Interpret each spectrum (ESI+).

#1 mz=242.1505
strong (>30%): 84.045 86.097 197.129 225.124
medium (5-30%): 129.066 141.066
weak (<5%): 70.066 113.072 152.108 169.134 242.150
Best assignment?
[M+H]+ of C11H19N3O3; a weak lead is CC(C)CC1NC(=O)C(CCC(N)=O)NC1=O or something close to it. Estimated probability 0.64. Retention 288 s.
Ranked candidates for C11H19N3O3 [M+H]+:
  CC(C)CC1NC(=O)C(CCC(N)=O)NC1=O (0.64)
  3-(5-butan-2-yl-3,6-dioxopiperazin-2-yl)propanamide, CCC(C)C1NC(=O)C(CCC(N)=O)NC1=O (in silico) (0.03)
  none of these (0.33)
Peaks:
  242.150: precursor
  225.124: C11H17N2O3+ (loss of NH3)
  197.129: C10H17N2O2+ (loss of CH3NO)
  141.066: C6H9N2O2+
  129.066: C5H9N2O2+
  86.097: C5H12N+
  84.045: C4H6NO+

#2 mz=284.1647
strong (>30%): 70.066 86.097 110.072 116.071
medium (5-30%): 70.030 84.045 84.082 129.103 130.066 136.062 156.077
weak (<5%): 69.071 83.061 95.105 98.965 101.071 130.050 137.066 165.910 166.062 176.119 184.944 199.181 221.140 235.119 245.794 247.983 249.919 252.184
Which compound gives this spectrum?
Fragments with one fitting formula: 136.062 C5H6N5+, 130.066 C9H8N+, 110.072 C5H8N3+, 86.097 C5H12N+, 84.082 C5H10N+. Retention 288 s.

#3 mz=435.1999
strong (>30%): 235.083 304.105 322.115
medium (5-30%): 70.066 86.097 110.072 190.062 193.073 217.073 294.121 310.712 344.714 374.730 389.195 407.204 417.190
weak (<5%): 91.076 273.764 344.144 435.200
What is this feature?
Tentative formulas, best first: C19H27N6O6+ (score 0.66, explains 70%). The first would be C19H26N6O6 as [M+H]+. Under C19H27N6O6+: fragment formulas: 417.190 C19H25N6O5+, 389.195 C18H25N6O4+, 322.115 C13H16N5O5+, 304.105 C13H14N5O4+, 294.121 C12H16N5O4+, 235.083 C10H11N4O3+, 217.073 C10H9N4O2+, 193.073 C8H9N4O2+, 190.062 C9H8N3O2+, 110.072 C5H8N3+, 91.076 C4H11O2+, 86.097 C5H12N+, 70.066 C4H8N+. Losses from the precursor: H2O to 417.190, CH2O2 to 389.195. Retention 289 s.

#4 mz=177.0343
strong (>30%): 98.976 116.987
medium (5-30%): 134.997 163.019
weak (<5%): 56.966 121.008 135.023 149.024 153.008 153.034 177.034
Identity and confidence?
Likely calcium adduct ion: CaC7H9N2O+. Estimated probability 0.73. Retention 290 s.

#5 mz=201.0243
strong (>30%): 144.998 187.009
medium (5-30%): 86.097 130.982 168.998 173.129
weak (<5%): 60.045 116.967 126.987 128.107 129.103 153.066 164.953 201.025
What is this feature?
Losses from the precursor: CH4O to 168.998. Retention 290 s.

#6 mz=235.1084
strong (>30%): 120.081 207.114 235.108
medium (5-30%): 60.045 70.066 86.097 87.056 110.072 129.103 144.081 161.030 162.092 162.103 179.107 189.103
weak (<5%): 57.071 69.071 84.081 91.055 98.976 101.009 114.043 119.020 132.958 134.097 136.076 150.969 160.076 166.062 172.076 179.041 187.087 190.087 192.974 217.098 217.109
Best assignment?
[M+H]+ of C12H14N2O3; a weak lead is CYCLO(-PHE-SER), O=C1NC(Cc2ccccc2)C(=O)NC1CO or something close to it. Estimated probability 0.60. Retention 290 s.
Ranked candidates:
  CYCLO(-PHE-SER), O=C1NC(Cc2ccccc2)C(=O)NC1CO as [M+H]+ (0.60)
  Ser-phe, NC(CO)C(=O)NC(Cc1ccccc1)C(=O)O as [M+H-H2O]+ (0.06)
  none of these (0.34)
Peaks:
  235.108: precursor
  207.114: C11H15N2O2+ (loss of CO)
  189.103: C11H13N2O+ (loss of CH2O2)
  179.107: C11H15O2+ (loss of CN2O)
  162.092: C10H12NO+ (loss of C2H3NO2)
  144.081: C10H10N+ (loss of C2H5NO3)
  120.081: C8H10N+
  91.055: C7H7+
  87.056: C3H7N2O+
  70.066: C4H8N+
  60.045: C2H6NO+

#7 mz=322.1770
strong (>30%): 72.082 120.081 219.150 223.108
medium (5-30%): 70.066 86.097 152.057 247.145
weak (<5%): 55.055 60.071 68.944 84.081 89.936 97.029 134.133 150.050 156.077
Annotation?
[M+H]+ of C16H23N3O4; probably Val-Phe-Gly, CC(C)C(N)C(=O)NC(Cc1ccccc1)C(=O)NCC(=O)O or a near isomer. Likely class: Polypeptides. Estimated probability 0.73. Retention 290 s.
Ranked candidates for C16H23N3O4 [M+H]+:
  Val-Phe-Gly, CC(C)C(N)C(=O)NC(Cc1ccccc1)C(=O)NCC(=O)O (0.73)
  none of these (0.27)
Peaks:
  247.145: C14H19N2O2+ (loss of C2H5NO2)
  223.108: C11H15N2O3+ (loss of C5H9NO)
  219.150: C13H19N2O+
  120.081: C8H10N+
  86.097: C5H12N+
  72.082: C4H10N+
  70.066: C4H8N+

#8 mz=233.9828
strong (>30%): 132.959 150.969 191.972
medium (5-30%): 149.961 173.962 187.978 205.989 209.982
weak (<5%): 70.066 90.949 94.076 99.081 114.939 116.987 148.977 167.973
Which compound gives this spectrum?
Reads as inorganic or metal-containing ion. Estimated probability 0.80. Retention 291 s.

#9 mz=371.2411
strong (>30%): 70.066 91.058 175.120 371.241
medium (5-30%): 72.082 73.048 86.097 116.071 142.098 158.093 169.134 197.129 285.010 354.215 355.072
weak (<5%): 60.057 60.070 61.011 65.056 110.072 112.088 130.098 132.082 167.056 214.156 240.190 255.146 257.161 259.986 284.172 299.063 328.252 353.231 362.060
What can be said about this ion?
Reads as metal adduct ion. Estimated probability 0.96. Retention 291 s.

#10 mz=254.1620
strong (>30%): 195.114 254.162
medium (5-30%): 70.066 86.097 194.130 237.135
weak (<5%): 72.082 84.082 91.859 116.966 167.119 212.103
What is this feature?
[M+H]+ of C11H19N5O2; a weak lead is Verpacamide A, NC(N)=NCCCC1NC(=O)C2CCCN2C1=O or something close to it. Likely class: Carboxylic acids and derivatives. Estimated probability 0.59. Retention 291 s.
Ranked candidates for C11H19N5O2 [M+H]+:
  Verpacamide A, NC(N)=NCCCC1NC(=O)C2CCCN2C1=O (0.59)
  none of these (0.41)
Peaks:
  254.162: precursor
  237.135: C11H17N4O2+ (loss of NH3)
  195.114: C10H15N2O2+ (loss of CH5N3)
  194.130: C10H16N3O+ (loss of CH4N2O)
  86.097: C5H12N+
  70.066: C4H8N+

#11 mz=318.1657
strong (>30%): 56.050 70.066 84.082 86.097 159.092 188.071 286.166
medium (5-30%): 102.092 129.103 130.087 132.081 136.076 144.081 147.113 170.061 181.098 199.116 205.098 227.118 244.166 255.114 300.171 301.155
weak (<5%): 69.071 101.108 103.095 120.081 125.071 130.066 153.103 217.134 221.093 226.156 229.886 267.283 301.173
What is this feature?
Losses from the precursor: C2H2O3 to 244.166. Fragments with one fitting formula: 159.092 C10H11N2+, 147.113 C6H15N2O2+, 144.081 C10H10N+, 136.076 C8H10NO+, 132.081 C9H10N+, 130.087 C6H12NO2+, 129.103 C6H13N2O+, 102.092 C5H12NO+, 86.097 C5H12N+, 84.082 C5H10N+. Retention 291 s.

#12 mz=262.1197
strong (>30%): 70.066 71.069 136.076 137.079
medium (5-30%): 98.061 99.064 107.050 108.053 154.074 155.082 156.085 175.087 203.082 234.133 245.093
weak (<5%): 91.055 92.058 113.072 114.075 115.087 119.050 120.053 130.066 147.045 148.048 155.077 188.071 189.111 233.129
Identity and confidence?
Losses from the precursor: NH3 to 245.093. Fragments with one fitting formula: 155.082 C7H11N2O2+, 136.076 C8H10NO+, 107.050 C7H7O+, 98.061 C5H8NO+. Retention 292 s.

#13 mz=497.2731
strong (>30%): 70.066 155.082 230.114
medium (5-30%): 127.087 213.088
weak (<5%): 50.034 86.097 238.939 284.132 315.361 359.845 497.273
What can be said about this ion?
[M+H]+ of C22H36N6O7; a weak lead is CCC(C)C(NC(=O)C1CCCN1C(=O)CN)C(=O)N1CCCC1C(=O)NC(CC(N)=O)C(=O)O or something close to it. Estimated probability 0.52. Retention 292 s.
Ranked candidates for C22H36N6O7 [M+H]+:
  CCC(C)C(NC(=O)C1CCCN1C(=O)CN)C(=O)N1CCCC1C(=O)NC(CC(N)=O)C(=O)O (0.20)
  CC(C)CC(NC(=O)C1CCCN1C(=O)CN)C(=O)N1CCCC1C(=O)NC(CC(N)=O)C(=O)O (in silico) (0.06)
  none of these (0.74)
Peaks:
  497.273: precursor
  230.114: C9H16N3O4+
  213.088: C9H13N2O4+
  155.082: C7H11N2O2+
  127.087: C6H11N2O+
  86.097: C5H12N+
  70.066: C4H8N+

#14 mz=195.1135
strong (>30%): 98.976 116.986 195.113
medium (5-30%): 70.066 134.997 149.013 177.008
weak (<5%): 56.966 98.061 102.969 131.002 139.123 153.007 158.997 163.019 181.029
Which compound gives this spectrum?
Ion formula probably C10H15N2O2+. Much of the strong signal is not assigned to this ion. Retention 293 s.

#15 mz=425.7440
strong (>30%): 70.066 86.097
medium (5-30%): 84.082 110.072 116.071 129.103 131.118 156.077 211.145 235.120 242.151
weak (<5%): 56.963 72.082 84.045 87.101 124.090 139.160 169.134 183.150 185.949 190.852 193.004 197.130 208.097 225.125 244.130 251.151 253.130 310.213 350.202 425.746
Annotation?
Fragments with one fitting formula: 156.077 C6H10N3O2+, 131.118 C6H15N2O+, 129.103 C6H13N2O+, 116.071 C5H10NO2+, 110.072 C5H8N3+, 86.097 C5H12N+, 84.082 C5H10N+. Retention 293 s.

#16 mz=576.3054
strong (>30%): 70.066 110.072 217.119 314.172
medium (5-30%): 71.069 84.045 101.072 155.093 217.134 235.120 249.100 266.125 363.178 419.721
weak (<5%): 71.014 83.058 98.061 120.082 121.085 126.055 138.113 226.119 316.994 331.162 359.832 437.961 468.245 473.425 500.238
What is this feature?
Ion C28H42N5O8+, likely [M+H]+ of C28H41N5O8; structure open. Estimated probability 0.76. Retention 293 s.
Peaks:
  363.178: C15H27N2O8+
  314.172: C14H24N3O5+
  249.100: C11H13N4O3+
  235.120: C11H15N4O2+
  226.119: C10H16N3O3+
  217.134: C13H17N2O+
  217.119: C9H17N2O4+
  155.093: C6H11N4O+
  126.055: C6H8NO2+
  110.072: C5H8N3+
  101.072: C4H9N2O+
  84.045: C4H6NO+
  70.066: C4H8N+

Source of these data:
Organism: Bacillus amyloliquefaciens
Acquired on: Q Exactive
Study design: Soil bacterial isolates from a citizen-science antibiotic discovery project were grown and extracted for LC-MS/MS. The dataset was used to mine non-ribosomal peptides by matching spectra to genomes. Runs are one per strain plus blanks or controls, with no treatment groups.
Preparation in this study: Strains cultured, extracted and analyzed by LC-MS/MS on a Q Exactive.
Sample: strain: GZYCT-4
Data set: Tiny Earth JGI strains Batch 1
Repository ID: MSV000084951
